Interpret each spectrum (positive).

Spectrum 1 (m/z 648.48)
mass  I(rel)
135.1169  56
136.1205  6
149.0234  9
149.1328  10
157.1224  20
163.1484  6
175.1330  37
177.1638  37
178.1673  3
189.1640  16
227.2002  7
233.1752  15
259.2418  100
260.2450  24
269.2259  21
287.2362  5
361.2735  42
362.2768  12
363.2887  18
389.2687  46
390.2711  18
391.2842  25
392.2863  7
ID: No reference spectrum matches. No formula scored well. Low-mass fragments fit 163.1484 C12H19+, 149.1328 C11H17+. RT 57.4 min.

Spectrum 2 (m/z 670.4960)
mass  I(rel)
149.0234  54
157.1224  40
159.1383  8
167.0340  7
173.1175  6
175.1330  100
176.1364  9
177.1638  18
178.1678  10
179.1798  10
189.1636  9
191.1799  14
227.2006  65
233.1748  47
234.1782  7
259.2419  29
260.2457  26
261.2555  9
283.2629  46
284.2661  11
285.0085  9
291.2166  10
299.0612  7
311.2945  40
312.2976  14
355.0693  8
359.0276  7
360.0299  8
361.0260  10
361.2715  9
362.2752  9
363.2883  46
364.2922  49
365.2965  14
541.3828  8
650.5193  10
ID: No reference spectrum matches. No formula scored well. Low-mass fragments fit 159.1383 C9H19O2+. RT 57.5 min.

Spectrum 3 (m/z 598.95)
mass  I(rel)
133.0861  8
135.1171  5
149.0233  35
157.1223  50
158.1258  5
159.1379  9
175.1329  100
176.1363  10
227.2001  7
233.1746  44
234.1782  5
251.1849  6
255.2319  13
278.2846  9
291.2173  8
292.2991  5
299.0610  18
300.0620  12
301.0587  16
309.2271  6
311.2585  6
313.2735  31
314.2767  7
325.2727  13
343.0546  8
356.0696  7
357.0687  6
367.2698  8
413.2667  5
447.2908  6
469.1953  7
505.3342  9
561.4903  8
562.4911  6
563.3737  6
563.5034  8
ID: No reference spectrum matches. No formula scored well. Low-mass fragments fit 135.1171 C10H15+. RT 57.3 min.

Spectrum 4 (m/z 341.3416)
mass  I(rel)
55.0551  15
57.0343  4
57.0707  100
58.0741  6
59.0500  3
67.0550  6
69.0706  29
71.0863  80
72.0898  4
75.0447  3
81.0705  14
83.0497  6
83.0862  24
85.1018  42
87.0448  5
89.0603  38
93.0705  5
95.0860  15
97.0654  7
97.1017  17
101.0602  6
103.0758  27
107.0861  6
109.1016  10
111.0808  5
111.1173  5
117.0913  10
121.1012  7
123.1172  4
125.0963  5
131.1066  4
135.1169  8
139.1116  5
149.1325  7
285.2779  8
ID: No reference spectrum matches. No formula scored well. Low-mass fragments fit 125.0963 C8H13O+, 121.1012 C9H13+, 117.0913 C6H13O2+, 111.1173 C8H15+, 109.1016 C8H13+, 107.0861 C8H11+, 103.0758 C5H11O2+, 101.0602 C5H9O2+, 97.1017 C7H13+, 97.0654 C6H9O+, 95.0860 C7H11+, 89.0603 C4H9O2+, 85.1018 C6H13+, 83.0862 C6H11+, 83.0497 C5H7O+, 81.0705 C6H9+, 71.0863 C5H11+, 69.0706 C5H9+, 67.0550 C5H7+. Often a marker: 89.0603 (polyethylene glycol unit); isomers are possible. RT 57.3 min.

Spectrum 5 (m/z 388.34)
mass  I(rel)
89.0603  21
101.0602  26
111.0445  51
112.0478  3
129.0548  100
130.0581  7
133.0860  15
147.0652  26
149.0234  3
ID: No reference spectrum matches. No formula scored well. Low-mass fragments fit 129.0548 C6H9O3+, 111.0445 C6H7O2+, 101.0602 C5H9O2+, 89.0603 C4H9O2+. Often a marker: 89.0603 (polyethylene glycol unit); isomers are possible. RT 57.2 min.

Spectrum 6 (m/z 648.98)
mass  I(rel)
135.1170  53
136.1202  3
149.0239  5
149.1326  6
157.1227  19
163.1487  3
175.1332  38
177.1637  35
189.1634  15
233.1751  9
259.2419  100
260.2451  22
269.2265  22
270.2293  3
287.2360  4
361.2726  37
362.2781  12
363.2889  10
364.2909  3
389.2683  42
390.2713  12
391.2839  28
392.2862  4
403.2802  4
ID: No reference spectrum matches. No formula scored well. Low-mass fragments fit 157.1227 C9H17O2+, 135.1170 C10H15+. RT 57.4 min.

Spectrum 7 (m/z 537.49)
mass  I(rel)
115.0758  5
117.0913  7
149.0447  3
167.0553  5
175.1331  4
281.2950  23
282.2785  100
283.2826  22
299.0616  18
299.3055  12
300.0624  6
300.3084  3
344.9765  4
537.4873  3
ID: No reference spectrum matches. No formula scored well. Low-mass fragments fit 117.0913 C6H13O2+, 115.0758 C6H11O2+. RT 57.2 min.

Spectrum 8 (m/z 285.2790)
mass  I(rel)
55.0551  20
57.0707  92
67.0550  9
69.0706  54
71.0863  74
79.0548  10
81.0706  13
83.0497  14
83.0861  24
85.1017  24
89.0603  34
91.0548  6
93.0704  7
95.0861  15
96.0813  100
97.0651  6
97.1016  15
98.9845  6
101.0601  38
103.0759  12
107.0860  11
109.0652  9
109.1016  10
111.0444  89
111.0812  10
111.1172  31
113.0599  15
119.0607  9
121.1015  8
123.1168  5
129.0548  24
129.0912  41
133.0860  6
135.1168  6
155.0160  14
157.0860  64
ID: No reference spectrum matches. No formula scored well. Low-mass fragments fit 129.0912 C7H13O2+, 111.1172 C8H15+, 103.0759 C5H11O2+, 101.0601 C5H9O2+, 97.1016 C7H13+, 89.0603 C4H9O2+, 85.1017 C6H13+, 83.0861 C6H11+, 83.0497 C5H7O+, 81.0706 C6H9+, 79.0548 C6H7+, 71.0863 C5H11+, 69.0706 C5H9+, 67.0550 C5H7+. Often a marker: 89.0603 (polyethylene glycol unit); isomers are possible. RT 57.2 min.

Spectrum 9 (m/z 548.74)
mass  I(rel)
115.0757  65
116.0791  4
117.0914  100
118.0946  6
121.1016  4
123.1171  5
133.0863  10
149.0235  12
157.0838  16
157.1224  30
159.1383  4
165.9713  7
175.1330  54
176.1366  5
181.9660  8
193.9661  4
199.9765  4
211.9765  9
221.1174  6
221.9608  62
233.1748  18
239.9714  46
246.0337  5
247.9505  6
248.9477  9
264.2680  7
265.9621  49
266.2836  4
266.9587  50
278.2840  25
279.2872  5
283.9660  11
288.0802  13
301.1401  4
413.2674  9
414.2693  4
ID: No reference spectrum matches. No formula scored well. Low-mass fragments fit 117.0914 C6H13O2+, 115.0757 C6H11O2+. RT 57.4 min.

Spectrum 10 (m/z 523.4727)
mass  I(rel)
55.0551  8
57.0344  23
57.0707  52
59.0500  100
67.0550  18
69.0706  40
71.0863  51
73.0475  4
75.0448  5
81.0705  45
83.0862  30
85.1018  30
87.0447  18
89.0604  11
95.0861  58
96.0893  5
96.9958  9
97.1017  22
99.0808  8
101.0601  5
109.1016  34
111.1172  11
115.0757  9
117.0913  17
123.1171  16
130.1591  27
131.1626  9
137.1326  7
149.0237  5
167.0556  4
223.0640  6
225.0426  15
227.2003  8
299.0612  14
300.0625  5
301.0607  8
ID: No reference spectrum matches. No formula scored well. Low-mass fragments fit 137.1326 C10H17+, 130.1591 C8H20N+, 123.1171 C9H15+, 117.0913 C6H13O2+, 115.0757 C6H11O2+, 111.1172 C8H15+, 109.1016 C8H13+, 99.0808 C6H11O+, 97.1017 C7H13+, 95.0861 C7H11+, 89.0604 C4H9O2+, 87.0447 C4H7O2+, 85.1018 C6H13+, 83.0862 C6H11+, 81.0705 C6H9+, 75.0448 C3H7O2+, 71.0863 C5H11+, 69.0706 C5H9+, 67.0550 C5H7+, 59.0500 C3H7O+. RT 57.3 min.

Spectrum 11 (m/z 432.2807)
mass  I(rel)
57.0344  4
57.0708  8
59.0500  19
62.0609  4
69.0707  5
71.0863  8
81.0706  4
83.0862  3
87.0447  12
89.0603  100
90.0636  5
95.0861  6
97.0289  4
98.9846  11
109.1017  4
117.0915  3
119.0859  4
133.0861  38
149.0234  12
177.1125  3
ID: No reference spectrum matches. No formula scored well. Low-mass fragments fit 95.0861 C7H11+, 89.0603 C4H9O2+, 87.0447 C4H7O2+, 71.0863 C5H11+, 59.0500 C3H7O+. Often a marker: 89.0603 (polyethylene glycol unit); isomers are possible. RT 57.3 min.

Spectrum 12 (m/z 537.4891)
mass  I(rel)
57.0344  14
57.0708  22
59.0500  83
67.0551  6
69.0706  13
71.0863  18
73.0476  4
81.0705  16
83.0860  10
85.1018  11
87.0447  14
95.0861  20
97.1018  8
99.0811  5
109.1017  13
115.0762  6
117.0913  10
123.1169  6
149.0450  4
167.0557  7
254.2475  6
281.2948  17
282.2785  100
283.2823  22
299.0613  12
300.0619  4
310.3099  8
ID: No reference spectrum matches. No formula scored well. Low-mass fragments fit 123.1169 C9H15+, 117.0913 C6H13O2+, 115.0762 C6H11O2+, 109.1017 C8H13+, 97.1018 C7H13+, 95.0861 C7H11+, 87.0447 C4H7O2+, 85.1018 C6H13+, 83.0860 C6H11+, 81.0705 C6H9+, 71.0863 C5H11+, 69.0706 C5H9+, 67.0551 C5H7+, 59.0500 C3H7O+. RT 57.4 min.

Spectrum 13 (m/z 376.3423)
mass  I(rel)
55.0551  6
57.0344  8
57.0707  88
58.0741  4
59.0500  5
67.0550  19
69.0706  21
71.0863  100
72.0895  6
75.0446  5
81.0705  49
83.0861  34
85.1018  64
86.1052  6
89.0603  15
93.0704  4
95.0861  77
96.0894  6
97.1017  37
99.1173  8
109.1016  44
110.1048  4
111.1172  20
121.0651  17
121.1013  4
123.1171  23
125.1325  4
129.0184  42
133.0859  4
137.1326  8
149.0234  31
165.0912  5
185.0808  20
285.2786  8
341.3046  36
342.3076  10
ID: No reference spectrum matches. No formula scored well. Low-mass fragments fit 137.1326 C10H17+, 123.1171 C9H15+, 121.0651 C8H9O+, 111.1172 C8H15+, 109.1016 C8H13+, 99.1173 C7H15+, 97.1017 C7H13+, 95.0861 C7H11+, 89.0603 C4H9O2+, 85.1018 C6H13+, 83.0861 C6H11+, 81.0705 C6H9+, 75.0446 C3H7O2+, 71.0863 C5H11+, 69.0706 C5H9+, 67.0550 C5H7+, 59.0500 C3H7O+. RT 57.2 min.

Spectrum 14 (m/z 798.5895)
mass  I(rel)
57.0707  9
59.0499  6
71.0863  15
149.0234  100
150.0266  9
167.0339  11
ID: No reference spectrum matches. No formula scored well. Low-mass fragments fit 71.0863 C5H11+, 59.0499 C3H7O+. RT 57.4 min.

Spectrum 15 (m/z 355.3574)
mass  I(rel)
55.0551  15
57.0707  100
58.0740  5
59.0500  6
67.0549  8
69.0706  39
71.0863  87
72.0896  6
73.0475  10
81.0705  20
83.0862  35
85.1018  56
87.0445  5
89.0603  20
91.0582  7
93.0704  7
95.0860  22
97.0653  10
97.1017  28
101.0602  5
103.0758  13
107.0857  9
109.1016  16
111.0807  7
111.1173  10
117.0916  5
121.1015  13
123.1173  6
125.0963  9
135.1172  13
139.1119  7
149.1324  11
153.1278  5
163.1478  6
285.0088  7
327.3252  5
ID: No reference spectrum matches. No formula scored well. Low-mass fragments fit 153.1278 C10H17O+, 139.1119 C9H15O+, 135.1172 C10H15+, 125.0963 C8H13O+, 123.1173 C9H15+, 121.1015 C9H13+, 111.1173 C8H15+, 111.0807 C7H11O+, 109.1016 C8H13+, 107.0857 C8H11+, 103.0758 C5H11O2+, 101.0602 C5H9O2+, 97.1017 C7H13+, 97.0653 C6H9O+, 95.0860 C7H11+, 93.0704 C7H9+, 89.0603 C4H9O2+, 87.0445 C4H7O2+, 85.1018 C6H13+, 83.0862 C6H11+, 81.0705 C6H9+, 71.0863 C5H11+, 69.0706 C5H9+, 67.0549 C5H7+. Often a marker: 89.0603 (polyethylene glycol unit); isomers are possible. RT 57.2 min.

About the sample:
Organism or sample type: Theonella swinhoei
Acquired on: Q Exactive
Material: whole sponge
Strain: yellow chemotype
Study: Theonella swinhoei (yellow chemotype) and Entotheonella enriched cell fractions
